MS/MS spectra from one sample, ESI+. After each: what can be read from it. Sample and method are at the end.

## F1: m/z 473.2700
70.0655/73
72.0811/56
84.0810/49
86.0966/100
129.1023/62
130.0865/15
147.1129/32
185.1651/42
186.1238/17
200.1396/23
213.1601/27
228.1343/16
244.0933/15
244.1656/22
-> Ion formula probably C20H37N6O7+. Retention time: 24 s.
Annotated peaks: 70.0655: C4H8N+; 72.0811: C4H10N+; 84.0810: C5H10N+; 86.0966: C5H12N+; 130.0865: C6H12NO2+; 147.1129: C6H15N2O2+; 185.1651: C10H21N2O+; 186.1238: C8H16N3O2+; 200.1396: C9H18N3O2+; 213.1601: C11H21N2O2+; 228.1343: C10H18N3O3+; 244.0933: C9H14N3O5+; 244.1656: C11H22N3O3+

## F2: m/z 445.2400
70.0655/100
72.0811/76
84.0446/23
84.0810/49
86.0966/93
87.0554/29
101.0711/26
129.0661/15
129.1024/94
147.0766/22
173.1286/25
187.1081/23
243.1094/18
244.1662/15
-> Likely formula C18H32N6O7 ([M+H]+, ion C18H33N6O7+). A better scan would help confirm this. Retention time: 29 s.
Annotated peaks: 70.0655: C4H8N+; 72.0811: C4H10N+; 84.0446: C4H6NO+; 84.0810: C5H10N+; 86.0966: C5H12N+; 87.0554: C3H7N2O+; 101.0711: C4H9N2O+; 129.0661: C5H9N2O2+; 147.0766: C5H11N2O3+; 173.1286: C8H17N2O2+; 187.1081: C8H15N2O3+; 243.1094: C9H15N4O4+; 244.1662: C11H22N3O3+
Ranked candidates for C18H32N6O7 [M+H]+: CC(N)C(=O)NC(CC(N)=O)C(=O)NC(C(=O)NC(C)C(=O)NC(C)C(=O)O)C(C)C (in silico), p=0.12; other, p=0.88

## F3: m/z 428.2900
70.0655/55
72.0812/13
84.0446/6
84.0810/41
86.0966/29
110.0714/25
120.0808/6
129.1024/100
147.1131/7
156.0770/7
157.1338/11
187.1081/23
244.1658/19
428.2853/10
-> Small ions: 157.1338 C8H17N2O+, 156.0770 C6H10N3O2+, 147.1131 C6H15N2O2+, 120.0808 C8H10N+, 110.0714 C5H8N3+, 86.0966 C5H12N+, 84.0810 C5H10N+, 84.0446 C4H6NO+, 72.0812 C4H10N+, 70.0655 C4H8N+. Possible markers: 110.0714 (histidine immonium), 86.0966 (leucine or isoleucine immonium), 84.0810 (lysine or pipecolate immonium). Candidate ion formulas, none certain: C25H38N3O3+ (94% of fragment height). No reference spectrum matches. Retention time: 29 s.

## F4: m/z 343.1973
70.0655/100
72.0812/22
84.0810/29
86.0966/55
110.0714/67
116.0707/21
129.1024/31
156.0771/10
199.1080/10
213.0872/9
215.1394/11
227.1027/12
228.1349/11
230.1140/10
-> Tentatively Leu-Asn-Pro, CC(C)CC(N)C(=O)NC(CC(N)=O)C(=O)N1CCCC1C(=O)O or a related isomer (C15H26N4O5, [M+H]+). Retention time: 31 s.
Annotated peaks: 70.0655: C4H8N+; 72.0812: C4H10N+; 84.0810: C5H10N+; 86.0966: C5H12N+; 110.0714: C5H8N3+; 116.0707: C5H10NO2+; 156.0771: C6H10N3O2+ (C9H17NO3 lost); 199.1080: C9H15N2O3+ (C6H12N2O2 lost); 213.0872: C9H13N2O4+ (C6H14N2O lost); 215.1394: C10H19N2O3+ (C5H8N2O2 lost); 227.1027: C10H15N2O4+ (C5H12N2O lost); 228.1349: C10H18N3O3+ (C5H9NO2 lost); 230.1140: C9H16N3O4+ (C6H11NO lost)
Ranked candidates for C15H26N4O5 [M+H]+: Leu-Asn-Pro, CC(C)CC(N)C(=O)NC(CC(N)=O)C(=O)N1CCCC1C(=O)O, p=0.38; Ile-Asn-Pro, CCC(C)C(N)C(=O)NC(CC(N)=O)C(=O)N1CCCC1C(=O)O, p=0.07; other, p=0.55

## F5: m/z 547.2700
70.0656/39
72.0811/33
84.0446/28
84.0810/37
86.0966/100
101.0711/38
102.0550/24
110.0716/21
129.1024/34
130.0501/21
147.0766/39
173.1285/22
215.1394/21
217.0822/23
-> Likely formula C22H38N6O10 ([M+H]+, ion C22H39N6O10+). A better scan would help confirm this. Retention time: 29 s.
Annotated peaks: 70.0656: C4H8N+; 72.0811: C4H10N+; 84.0446: C4H6NO+; 84.0810: C5H10N+; 86.0966: C5H12N+; 101.0711: C4H9N2O+; 102.0550: C4H8NO2+; 110.0716: C5H8N3+; 130.0501: C5H8NO3+; 147.0766: C5H11N2O3+; 173.1285: C8H17N2O2+; 215.1394: C10H19N2O3+; 217.0822: C8H13N2O5+

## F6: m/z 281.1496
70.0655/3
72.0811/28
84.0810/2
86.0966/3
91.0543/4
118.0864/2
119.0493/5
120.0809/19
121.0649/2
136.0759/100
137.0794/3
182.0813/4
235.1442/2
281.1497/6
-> Tentatively Val-Tyr, CC(C)C(N)C(=O)NC(Cc1ccc(O)cc1)C(=O)O or a related isomer (C14H20N2O4, [M+H]+). Retention time: 30 s.
Annotated peaks: 72.0811: C4H10N+; 119.0493: C8H7O+ (C6H14N2O3 lost); 120.0809: C8H10N+ (C6H11NO4 lost); 136.0759: C8H10NO+ (C6H11NO3 lost); 281.1497: precursor
Ranked candidates for C14H20N2O4 [M+H]+: Val-Tyr, CC(C)C(N)C(=O)NC(Cc1ccc(O)cc1)C(=O)O, p=0.22; Tyrosyl-Valine, CC(C)C(NC(=O)C(N)Cc1ccc(O)cc1)C(=O)O, p=0.05; other, p=0.73

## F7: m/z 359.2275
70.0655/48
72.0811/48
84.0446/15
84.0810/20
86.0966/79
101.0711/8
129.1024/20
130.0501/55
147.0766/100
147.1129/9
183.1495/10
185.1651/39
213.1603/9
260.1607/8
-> Tentatively Leu-Val-Gln, CC(C)CC(N)C(=O)NC(C(=O)NC(CCC(N)=O)C(=O)O)C(C)C or a related isomer (C16H30N4O5, [M+H]+). Retention time: 27 s.
Annotated peaks: 70.0655: C4H8N+; 72.0811: C4H10N+; 84.0446: C4H6NO+; 84.0810: C5H10N+; 86.0966: C5H12N+; 101.0711: C4H9N2O+; 130.0501: C5H8NO3+; 147.0766: C5H11N2O3+; 147.1129: C6H15N2O2+; 183.1495: C10H19N2O+ (C6H12N2O4 lost); 185.1651: C10H21N2O+ (C6H10N2O4 lost); 213.1603: C11H21N2O2+ (C5H10N2O3 lost); 260.1607: C11H22N3O4+ (C5H9NO lost)

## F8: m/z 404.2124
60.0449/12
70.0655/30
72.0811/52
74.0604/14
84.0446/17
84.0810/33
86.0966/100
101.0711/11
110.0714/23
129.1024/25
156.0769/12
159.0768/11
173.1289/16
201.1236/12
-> Ion formula probably C16H30N5O7+. A better scan would help confirm this. Retention time: 26 s.
Annotated peaks: 60.0449: C2H6NO+; 70.0655: C4H8N+; 72.0811: C4H10N+; 74.0604: C3H8NO+; 84.0446: C4H6NO+; 84.0810: C5H10N+; 86.0966: C5H12N+; 101.0711: C4H9N2O+; 110.0714: C5H8N3+; 156.0769: C6H10N3O2+; 159.0768: C6H11N2O3+; 173.1289: C8H17N2O2+; 201.1236: C9H17N2O3+
Ranked candidates for C16H29N5O7 [M+H]+: CC(NC(=O)C(N)C(C)C)C(=O)NC(CCC(N)=O)C(=O)NC(CO)C(=O)O, p=0.07; CC(NC(=O)C(N)CCC(N)=O)C(=O)NC(C(=O)NC(CO)C(=O)O)C(C)C (in silico), p=0.03; other, p=0.90

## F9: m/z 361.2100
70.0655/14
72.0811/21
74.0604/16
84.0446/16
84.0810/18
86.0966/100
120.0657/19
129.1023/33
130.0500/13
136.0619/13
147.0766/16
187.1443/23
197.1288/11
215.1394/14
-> Tentatively Leu-Gln-Thr, CC(C)CC(N)C(=O)NC(CCC(N)=O)C(=O)NC(C(=O)O)C(C)O or a related isomer (C15H28N4O6, [M+H]+). Retention time: 25 s.
Annotated peaks: 70.0655: C4H8N+; 72.0811: C4H10N+; 74.0604: C3H8NO+; 84.0446: C4H6NO+; 84.0810: C5H10N+; 86.0966: C5H12N+; 120.0657: C4H10NO3+; 130.0500: C5H8NO3+; 147.0766: C5H11N2O3+; 187.1443: C9H19N2O2+ (C6H10N2O4 lost); 197.1288: C10H17N2O2+ (C5H12N2O4 lost); 215.1394: C10H19N2O3+ (C5H10N2O3 lost)
Ranked candidates for C15H28N4O6 [M+H]+: Leu-Gln-Thr, CC(C)CC(N)C(=O)NC(CCC(N)=O)C(=O)NC(C(=O)O)C(C)O, p=0.33; Leu-Thr-Gln, CC(C)CC(N)C(=O)NC(C(=O)NC(CCC(N)=O)C(=O)O)C(C)O, p=0.05; Ile-Gln-Thr, CCC(C)C(N)C(=O)NC(CCC(N)=O)C(=O)NC(C(=O)O)C(C)O, p=0.05; other, p=0.57

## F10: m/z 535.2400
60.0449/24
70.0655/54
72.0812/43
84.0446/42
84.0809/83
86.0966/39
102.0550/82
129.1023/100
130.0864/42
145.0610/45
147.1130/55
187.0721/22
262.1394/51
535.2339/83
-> Small ions: 147.1130 C6H15N2O2+, 145.0610 C5H9N2O3+, 130.0864 C6H12NO2+, 102.0550 C4H8NO2+, 86.0966 C5H12N+, 84.0809 C5H10N+, 84.0446 C4H6NO+, 72.0812 C4H10N+, 70.0655 C4H8N+, 60.0449 C2H6NO+. Possible markers: 86.0966 (leucine or isoleucine immonium), 84.0809 (lysine or pipecolate immonium), 84.0446 (glutamate or glutamine fragment). Candidate ion formulas, none certain: C25H35N4O9+ (100% of fragment height). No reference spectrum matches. Retention time: 25 s.

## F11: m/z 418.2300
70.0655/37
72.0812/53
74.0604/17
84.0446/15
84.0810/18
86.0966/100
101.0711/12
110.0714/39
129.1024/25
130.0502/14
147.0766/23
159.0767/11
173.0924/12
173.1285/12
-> Ion formula probably C17H32N5O7+. A better scan would help confirm this. Retention time: 28 s.
Annotated peaks: 70.0655: C4H8N+; 72.0812: C4H10N+; 74.0604: C3H8NO+; 84.0446: C4H6NO+; 84.0810: C5H10N+; 86.0966: C5H12N+; 101.0711: C4H9N2O+; 110.0714: C5H8N3+; 130.0502: C5H8NO3+; 147.0766: C5H11N2O3+; 159.0767: C6H11N2O3+; 173.0924: C7H13N2O3+; 173.1285: C8H17N2O2+

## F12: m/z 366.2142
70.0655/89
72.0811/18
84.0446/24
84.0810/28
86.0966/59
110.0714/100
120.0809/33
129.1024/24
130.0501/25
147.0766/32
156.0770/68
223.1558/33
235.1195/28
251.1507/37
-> Tentatively CCC(C)C(N)C(=O)NC(Cc1cnc[nH]1)C(=O)N1CCCC1C(=O)O or a related isomer (C17H27N5O4, [M+H]+). Retention time: 30 s.
Annotated peaks: 70.0655: C4H8N+; 72.0811: C4H10N+; 84.0446: C4H6NO+; 84.0810: C5H10N+; 86.0966: C5H12N+; 110.0714: C5H8N3+; 120.0809: C8H10N+; 130.0501: C5H8NO3+; 147.0766: C5H11N2O3+; 156.0770: C6H10N3O2+; 223.1558: C11H19N4O+ (C6H9NO3 lost); 235.1195: C11H15N4O2+ (C6H13NO2 lost); 251.1507: C12H19N4O2+ (C5H9NO2 lost)
Ranked candidates for C17H27N5O4 [M+H]+: CC(C)CC(N)C(=O)NC(Cc1cnc[nH]1)C(=O)N1CCCC1C(=O)O, p=0.08; CCC(C)C(N)C(=O)NC(Cc1cnc[nH]1)C(=O)N1CCCC1C(=O)O, p=0.06; other, p=0.86

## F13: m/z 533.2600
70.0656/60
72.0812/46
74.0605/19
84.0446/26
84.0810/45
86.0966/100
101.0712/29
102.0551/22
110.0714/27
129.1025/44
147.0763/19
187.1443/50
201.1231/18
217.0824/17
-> Tentatively H-Thr-Phe-OH, CC(O)C(N)C(=O)NC(Cc1ccccc1)C(=O)O or a related isomer (C13H18N2O4, [2M+H]+). This ion alone may not settle the call. Retention time: 29 s.
Annotated peaks: 70.0656: C4H8N+; 72.0812: C4H10N+; 74.0605: C3H8NO+; 84.0446: C4H6NO+; 84.0810: C5H10N+; 86.0966: C5H12N+; 101.0712: C4H9N2O+; 102.0551: C4H8NO2+; 110.0714: C5H8N3+; 147.0763: C5H11N2O3+; 187.1443: C9H19N2O2+; 201.1231: C9H17N2O3+; 217.0824: C8H13N2O5+

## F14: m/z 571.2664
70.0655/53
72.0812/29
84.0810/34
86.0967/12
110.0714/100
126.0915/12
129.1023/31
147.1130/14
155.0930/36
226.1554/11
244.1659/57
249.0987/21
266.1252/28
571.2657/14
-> Likely CSCCC(NC(=O)C(NC(=O)CNC(=O)C(CCC(N)=O)NC(=O)C(N)Cc1cnc[nH]1)C(C)C)C(=O)O or a close isomer (C23H38N8O7S, [M+H]+). Retention time: 30 s.
Annotated peaks: 70.0655: C4H8N+; 72.0812: C4H10N+; 84.0810: C5H10N+; 86.0967: C5H12N+; 110.0714: C5H8N3+; 126.0915: C7H12NO+; 147.1130: C6H15N2O2+; 155.0930: C6H11N4O+; 226.1554: C11H20N3O2+; 244.1659: C11H22N3O3+; 249.0987: C11H13N4O3+; 266.1252: C11H16N5O3+; 571.2657: precursor
Ranked candidates for C23H38N8O7S [M+H]+: CSCCC(NC(=O)C(NC(=O)CNC(=O)C(CCC(N)=O)NC(=O)C(N)Cc1cnc[nH]1)C(C)C)C(=O)O, p=0.71; other, p=0.29

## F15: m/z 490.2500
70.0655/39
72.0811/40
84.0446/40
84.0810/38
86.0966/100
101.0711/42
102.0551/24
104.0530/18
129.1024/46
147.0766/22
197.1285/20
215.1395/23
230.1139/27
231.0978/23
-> Ion formula probably C20H36N5O9+. A better scan would help confirm this. Retention time: 30 s.
Annotated peaks: 70.0655: C4H8N+; 72.0811: C4H10N+; 84.0446: C4H6NO+; 84.0810: C5H10N+; 86.0966: C5H12N+; 101.0711: C4H9N2O+; 102.0551: C4H8NO2+; 147.0766: C5H11N2O3+; 197.1285: C10H17N2O2+; 215.1395: C10H19N2O3+; 230.1139: C9H16N3O4+; 231.0978: C9H15N2O5+

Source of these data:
Source: Mus musculus
MS platform: Q Exactive
Study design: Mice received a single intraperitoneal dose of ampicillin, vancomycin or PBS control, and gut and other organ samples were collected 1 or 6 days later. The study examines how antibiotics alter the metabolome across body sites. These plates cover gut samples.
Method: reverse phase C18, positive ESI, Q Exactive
Material: duodenum
Extract: methanol-water (1:1)
Title: ABX 3D Mouse Plates 1-16
Keywords: 3DMouse
